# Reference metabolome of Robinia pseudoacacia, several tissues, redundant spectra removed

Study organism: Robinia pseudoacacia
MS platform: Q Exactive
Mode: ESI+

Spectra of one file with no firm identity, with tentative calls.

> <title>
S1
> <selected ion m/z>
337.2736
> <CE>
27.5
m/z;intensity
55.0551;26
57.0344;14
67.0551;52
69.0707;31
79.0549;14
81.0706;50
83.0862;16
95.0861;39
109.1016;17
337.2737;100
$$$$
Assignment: Likely the lipid MG 18:2 (C21H38O4, [M+H-H2O]+).
Assigned peaks: 55.0551 C4H7+ | 57.0344 C3H5O+ | 67.0551 C5H7+ | 69.0707 C5H9+ | 79.0549 C6H7+ | 81.0706 C6H9+ | 83.0862 C6H11+ | 95.0861 C7H11+ | 109.1016 C8H13+ | 337.2737 C21H37O3+ precursor

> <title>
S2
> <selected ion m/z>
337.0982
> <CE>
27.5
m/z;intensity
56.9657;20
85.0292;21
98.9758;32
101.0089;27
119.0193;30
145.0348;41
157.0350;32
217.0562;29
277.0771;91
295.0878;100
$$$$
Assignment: Losses from the precursor: C2H2O to 295.0878, C2H4O2 to 277.0771, C6H12O6 to 157.0350.

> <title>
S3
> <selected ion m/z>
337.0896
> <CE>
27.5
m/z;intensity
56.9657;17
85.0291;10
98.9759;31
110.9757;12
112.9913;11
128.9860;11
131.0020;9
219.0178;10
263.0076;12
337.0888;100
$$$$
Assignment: Likely calcium adduct ion: CaC8H22N2O8Na+.

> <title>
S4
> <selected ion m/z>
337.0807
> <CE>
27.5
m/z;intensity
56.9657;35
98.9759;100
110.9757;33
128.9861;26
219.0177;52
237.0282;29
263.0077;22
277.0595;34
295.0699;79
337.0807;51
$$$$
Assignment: Likely calcium adduct ion: CaC11H21O9+.

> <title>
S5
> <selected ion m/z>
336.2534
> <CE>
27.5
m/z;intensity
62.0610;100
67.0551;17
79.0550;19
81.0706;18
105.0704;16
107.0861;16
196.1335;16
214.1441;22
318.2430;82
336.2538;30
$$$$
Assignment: Tentatively the lipid NAE 18:4;O (C20H33NO3, [M+H]+).
Assigned peaks: 62.0610 C2H8NO+ | 67.0551 C5H7+ | 79.0550 C6H7+ | 81.0706 C6H9+ | 105.0704 C8H9+ | 107.0861 C8H11+ | 196.1335 C11H18NO2+ | 214.1441 C11H20NO3+ | 318.2430 C20H32NO2+ (H2O lost) | 336.2538 C20H34NO3+ precursor

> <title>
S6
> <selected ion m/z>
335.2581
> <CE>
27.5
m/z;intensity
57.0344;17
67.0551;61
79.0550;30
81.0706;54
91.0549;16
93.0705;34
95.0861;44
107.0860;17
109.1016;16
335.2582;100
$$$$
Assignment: Tentatively the lipid MG 18:3 (C21H36O4, [M+H-H2O]+).
Assigned peaks: 57.0344 C3H5O+ | 67.0551 C5H7+ | 79.0550 C6H7+ | 81.0706 C6H9+ | 91.0549 C7H7+ | 93.0705 C7H9+ | 95.0861 C7H11+ | 107.0860 C8H11+ | 109.1016 C8H13+ | 335.2582 C21H35O3+ precursor

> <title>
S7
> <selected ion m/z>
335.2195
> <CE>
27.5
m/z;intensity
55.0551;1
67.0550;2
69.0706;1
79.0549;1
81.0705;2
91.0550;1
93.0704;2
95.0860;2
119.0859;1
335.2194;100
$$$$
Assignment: C18H32NaO4+; most likely C18H32O4 as [M+Na]+. No structure assigned.
Assigned peaks: 55.0551 C4H7+ | 67.0550 C5H7+ | 69.0706 C5H9+ | 79.0549 C6H7+ | 81.0705 C6H9+ | 91.0550 C7H7+ | 93.0704 C7H9+ | 95.0860 C7H11+ | 119.0859 C9H11+ | 335.2194 C18H32NaO4+ precursor

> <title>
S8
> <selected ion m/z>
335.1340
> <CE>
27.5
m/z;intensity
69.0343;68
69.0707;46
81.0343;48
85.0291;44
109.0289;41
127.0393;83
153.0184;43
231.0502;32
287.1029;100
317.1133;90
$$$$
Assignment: Best ion formula, uncertain: C14H23O9+.
Chance of each structure for C14H22O9 [M+H]+: 0.14 COC1OC(COC(C)=O)C(OC(C)=O)C(OC(C)=O)C1OC | 0.08 COCC1OC(OC(C)=O)C(OC)C(OC(C)=O)C1OC(C)=O | 0.07 COCC1OC(OC(C)=O)C(OC(C)=O)C(OC(C)=O)C1OC | 0.71 none of these
Assigned peaks: 69.0343 C4H5O+ | 69.0707 C5H9+ | 81.0343 C5H5O+ | 85.0291 C4H5O2+ | 109.0289 C6H5O2+ | 127.0393 C6H7O3+ | 153.0184 C7H5O4+ | 231.0502 C9H11O7+

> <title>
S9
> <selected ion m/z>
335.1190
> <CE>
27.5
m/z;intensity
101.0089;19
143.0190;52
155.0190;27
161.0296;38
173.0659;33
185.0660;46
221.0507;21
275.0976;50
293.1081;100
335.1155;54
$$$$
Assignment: Losses from the precursor: C2H2O to 293.1081, C2H4O2 to 275.0976, C6H10O5 to 173.0659.

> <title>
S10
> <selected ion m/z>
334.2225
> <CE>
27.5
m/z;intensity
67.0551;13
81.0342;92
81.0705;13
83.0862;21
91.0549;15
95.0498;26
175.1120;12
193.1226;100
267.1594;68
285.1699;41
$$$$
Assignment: C16H32NO6+; most likely C16H28O6 as [M+NH4]+. No structure assigned.
Assigned peaks: 67.0551 C5H7+ | 81.0342 C5H5O+ | 81.0705 C6H9+ | 83.0862 C6H11+ | 91.0549 C7H7+ | 95.0498 C6H7O+ | 175.1120 C12H15O+ | 267.1594 C15H23O4+ (CH9NO2 lost) | 285.1699 C15H25O5+ (CH7NO lost)

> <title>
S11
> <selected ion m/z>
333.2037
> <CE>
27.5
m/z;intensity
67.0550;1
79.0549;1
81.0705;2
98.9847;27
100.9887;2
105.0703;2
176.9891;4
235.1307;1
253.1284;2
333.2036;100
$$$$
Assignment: Best ion formula, uncertain: C18H30NaO4+.
Assigned peaks: 67.0550 C5H7+ | 79.0549 C6H7+ | 81.0705 C6H9+ | 105.0703 C8H9+ | 235.1307 C12H20NaO3+ (C6H10O lost) | 333.2036 C18H30NaO4+ precursor

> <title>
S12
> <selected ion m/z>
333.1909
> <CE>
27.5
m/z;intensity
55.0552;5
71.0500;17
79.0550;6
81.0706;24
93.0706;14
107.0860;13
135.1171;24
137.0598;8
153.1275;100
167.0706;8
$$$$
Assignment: C16H29O7+; most likely C16H28O7 as [M+H]+. No structure assigned.
Assigned peaks: 55.0552 C4H7+ | 71.0500 C4H7O+ | 79.0550 C6H7+ | 81.0706 C6H9+ | 93.0706 C7H9+ | 107.0860 C8H11+ | 135.1171 C10H15+ | 137.0598 C8H9O2+ | 153.1275 C10H17O+ | 167.0706 C9H11O3+

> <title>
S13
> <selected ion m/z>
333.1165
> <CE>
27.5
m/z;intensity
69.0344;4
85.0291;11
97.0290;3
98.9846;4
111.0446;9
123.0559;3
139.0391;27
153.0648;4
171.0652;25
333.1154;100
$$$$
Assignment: Small ions: 139.0391 C7H7O3+, 123.0559 C6H7N2O+, 111.0446 C6H7O2+, 97.0290 C5H5O2+, 85.0291 C4H5O2+.

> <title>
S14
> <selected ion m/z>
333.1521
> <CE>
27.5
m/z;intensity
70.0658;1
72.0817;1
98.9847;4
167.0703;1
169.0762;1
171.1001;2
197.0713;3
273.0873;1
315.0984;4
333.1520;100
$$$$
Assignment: Losses from the precursor: C6H10O5 to 171.1001. Small ions: 70.0658 C4H8N+.

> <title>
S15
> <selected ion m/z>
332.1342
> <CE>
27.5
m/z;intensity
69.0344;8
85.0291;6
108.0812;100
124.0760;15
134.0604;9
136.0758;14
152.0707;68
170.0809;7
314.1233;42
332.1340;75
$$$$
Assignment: [M+H]+ of C14H21NO8; a weak lead is Pyridoxine + O-Hex, Cc1ncc(COC2OC(CO)C(O)C(O)C2O)c(CO)c1O or something close to it. Likely class: Pyridines and derivatives.
Chance of each structure for C14H21NO8 [M+H]+: 0.24 Pyridoxine + O-Hex, Cc1ncc(COC2OC(CO)C(O)C(O)C2O)c(CO)c1O | 0.06 Cc1ncc(COCC2OC(O)C(O)C(O)C2O)c(CO)c1O | 0.04 Cc1ncc(COC2(CO)OC(CO)C(O)C2O)c(CO)c1O | 0.66 none of these
Assigned peaks: 69.0344 C4H5O+ | 85.0291 C4H5O2+ | 108.0812 C7H10N+ | 124.0760 C7H10NO+ | 134.0604 C8H8NO+ | 136.0758 C8H10NO+ | 152.0707 C8H10NO2+ | 170.0809 C8H12NO3+ | 314.1233 C14H20NO7+ (H2O lost) | 332.1340 C14H22NO8+ precursor
